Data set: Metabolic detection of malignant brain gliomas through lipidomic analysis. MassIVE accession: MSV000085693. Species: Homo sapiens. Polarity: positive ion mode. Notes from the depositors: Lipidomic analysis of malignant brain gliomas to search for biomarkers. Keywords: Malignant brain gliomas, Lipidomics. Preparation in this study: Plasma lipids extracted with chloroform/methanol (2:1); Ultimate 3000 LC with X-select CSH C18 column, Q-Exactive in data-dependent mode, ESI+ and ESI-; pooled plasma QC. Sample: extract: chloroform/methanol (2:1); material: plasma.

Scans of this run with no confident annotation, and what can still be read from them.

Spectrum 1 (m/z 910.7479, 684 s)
• 67.0550/56 = C5H7+
• 69.0706/18 = C5H9+
• 71.0862/13 = C5H11+
• 79.0549/25 = C6H7+
• 81.0705/73 = C6H9+
• 83.0862/14 = C6H11+
• 91.0548/20 = C7H7+
• 93.0704/37 = C7H9+
• 95.0860/60 = C7H11+
• 105.0703/15 = C8H9+
• 107.0859/21 = C8H11+
• 109.1015/26 = C8H13+
• 119.0859/15 = C9H11+
• 121.1014/25 = C9H13+
• 123.1171/11 = C9H15+
• 133.1014/14 = C10H13+
• 135.1169/14 = C10H15+
• 147.1170/16 = C11H15+
• 277.2157/12 = C18H29O2+
• 337.2346/17
• 597.4881/28 = C39H65O4+
• 599.5026/68 = C39H67O4+
• 600.5068/17
• 613.4825/100 = C39H65O5+
• 614.4866/25
• 615.4977/29 = C39H67O5+
• 655.4893/12
• 893.7142/9
Which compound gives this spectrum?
Best ion formula, uncertain: C57H100NO7+.

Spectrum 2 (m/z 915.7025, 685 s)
• 67.0550/12 = C5H7+
• 69.0706/3 = C5H9+
• 79.0550/6 = C6H7+
• 81.0705/14 = C6H9+
• 83.0862/4 = C6H11+
• 88.1126/1
• 91.0548/3 = C7H7+
• 93.0703/7 = C7H9+
• 95.0860/12 = C7H11+
• 105.0705/3 = C8H9+
• 107.0861/4 = C8H11+
• 109.1016/6 = C8H13+
• 121.1018/4 = C9H13+
• 133.1015/2 = C10H13+
• 135.1169/2 = C10H15+
• 147.1178/2 = C11H15+
• 161.1327/1 = C12H17+
• 309.2785/6
• 317.2083/23 = C18H30NaO3+
• 319.2251/6 = C18H32NaO3+
• 598.4875/2
• 599.5002/4 = C37H68NaO4+
• 600.5043/1
• 635.4641/24 = C39H64NaO5+
• 636.4717/5 = C39H65NaO5+•
• 637.4833/4
• 879.7360/4
• 915.7045/100 = C57H96NaO7+ precursor
Annotation?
Ion C57H96NaO7+, likely [M+Na]+ of C57H96O7; structure open.

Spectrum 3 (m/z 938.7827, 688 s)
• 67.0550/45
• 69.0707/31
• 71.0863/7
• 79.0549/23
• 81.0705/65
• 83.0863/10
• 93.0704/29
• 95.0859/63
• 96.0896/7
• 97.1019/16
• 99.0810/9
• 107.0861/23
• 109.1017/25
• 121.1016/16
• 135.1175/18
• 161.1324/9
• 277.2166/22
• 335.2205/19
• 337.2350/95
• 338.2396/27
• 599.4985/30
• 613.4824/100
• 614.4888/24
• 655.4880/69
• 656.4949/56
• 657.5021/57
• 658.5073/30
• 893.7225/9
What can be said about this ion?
Small ions: 161.1324 C12H17+, 135.1175 C10H15+, 121.1016 C9H13+, 109.1017 C8H13+, 107.0861 C8H11+, 97.1019 C7H13+, 95.0859 C7H11+, 93.0704 C7H9+, 83.0863 C6H11+, 81.0705 C6H9+, 79.0549 C6H7+, 71.0863 C5H11+, 69.0707 C5H9+, 67.0550 C5H7+. Formula: undetermined. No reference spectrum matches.

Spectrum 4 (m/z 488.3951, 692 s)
• 57.0707/47 = C4H9+
• 67.0550/5 = C5H7+
• 109.1016/11 = C8H13+
• 127.1119/39 = C8H15O+
• 327.2528/100 = C19H35O4+
• 328.2562/12
Best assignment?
Best ion formula, uncertain: C27H54NO6+.

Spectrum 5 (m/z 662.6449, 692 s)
• 81.0705/3
• 82.0658/8 = C5H8N+
• 266.2840/9 = C18H36N+
• 278.2841/100 = C19H36N+
• 279.2877/12
• 296.2948/11 = C19H38NO+
• 626.6248/4 = C43H80NO+ loss of 2 H2O
• 644.6339/25 = C43H82NO2+ loss of H2O
• 645.6364/8
Which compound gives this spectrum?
Tentatively the lipid Cer 43:2;O2 (C43H83NO3, [M+H]+).

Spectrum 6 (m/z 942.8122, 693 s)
• 67.0549/26 = C5H7+
• 69.0706/7 = C5H9+
• 74.0972/11
• 79.0549/12 = C6H7+
• 81.0705/34 = C6H9+
• 83.0862/6 = C6H11+
• 88.1127/13
• 91.9286/5
• 93.0704/13 = C7H9+
• 95.0859/30 = C7H11+
• 105.0701/5 = C8H9+
• 107.0860/5 = C8H11+
• 109.1016/15 = C8H13+
• 119.0858/5 = C9H11+
• 133.1015/4
• 135.1171/4 = C10H15+
• 149.1329/5 = C11H17+
• 161.1326/4 = C12H17+
• 261.2197/4
• 263.2365/6 = C18H31O+
• 491.3762/4
• 599.5016/100
• 600.5070/18
• 617.5110/4
• 879.7418/70 = C57H99O6+ loss of C2H9NO
• 880.7530/19 = C57H100O6+•
• 893.7054/3
• 942.8118/48 = C59H108NO7+ precursor
Annotation?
Best ion formula, uncertain: C59H108NO7+.

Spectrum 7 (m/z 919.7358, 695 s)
• 67.0549/8 = C5H7+
• 69.0706/3 = C5H9+
• 79.0550/3 = C6H7+
• 81.0705/10 = C6H9+
• 83.0862/2 = C6H11+
• 91.0548/1 = C7H7+
• 93.0701/3 = C7H9+
• 95.0861/8 = C7H11+
• 97.1019/2 = C7H13+
• 107.0863/2 = C8H11+
• 109.1016/3 = C8H13+
• 121.1018/3 = C9H13+
• 123.1177/1 = C9H15+
• 133.1018/1 = C10H13+
• 263.2376/1 = C18H31O+
• 319.2265/1
• 321.2395/13 = C18H34NaO3+
• 321.2748/1
• 337.2741/2
• 599.5044/3
• 621.4879/3
• 637.4789/1 = C39H66NaO5+
• 638.4845/2
• 639.4955/19 = C39H68NaO5+
• 640.5026/3 = C39H69NaO5+•
• 641.5070/1
• 919.7347/100 = C57H100NaO7+ precursor
Best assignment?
Best ion formula, uncertain: C57H100NaO7+.

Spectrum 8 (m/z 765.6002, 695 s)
• 57.0707/10 = C4H9+
• 59.0612/5
• 67.0549/10 = C5H7+
• 69.0705/3 = C5H9+
• 74.0969/1
• 79.0550/4 = C6H7+
• 81.0705/11 = C6H9+
• 83.0863/3 = C6H11+
• 88.1128/1
• 91.0548/1 = C7H7+
• 91.9294/2
• 93.0704/4 = C7H9+
• 95.0861/11 = C7H11+
• 102.1282/16
• 105.0709/1 = C8H9+
• 109.1016/6 = C8H13+
• 119.0856/1 = C9H11+
• 123.1172/2 = C9H15+
• 127.1120/6 = C8H15O+
• 133.1015/1 = C10H13+
• 137.1325/1 = C10H17+
• 263.2373/1
• 463.3782/9
• 464.3824/1
• 485.3612/7
• 599.5040/3
• 621.4859/3 = C39H66NaO4+
• 765.5997/100 = C47H82NaO6+ precursor
Annotation?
Best ion formula, uncertain: C47H82NaO6+. Likely class: Glycerolipids.
